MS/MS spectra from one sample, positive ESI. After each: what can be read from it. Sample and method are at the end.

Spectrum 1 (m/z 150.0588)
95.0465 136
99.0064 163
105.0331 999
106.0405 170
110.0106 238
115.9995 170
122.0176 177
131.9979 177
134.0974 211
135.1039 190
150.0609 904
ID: Tentative composition C5H12NO2S+. Retention 2.9 min.

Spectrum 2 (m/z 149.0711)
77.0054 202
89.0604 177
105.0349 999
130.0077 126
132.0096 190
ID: C8H9N2O+; most likely C8H8N2O as [M+H]+. No structure assigned. Retention 3.1 min.

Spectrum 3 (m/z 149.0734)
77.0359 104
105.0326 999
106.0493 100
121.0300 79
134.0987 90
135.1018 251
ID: No formula scored well. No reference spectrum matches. Retention 3.2 min.

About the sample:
Instrument: maXis
Run details: run type: blank
Title: Danone fermentation study
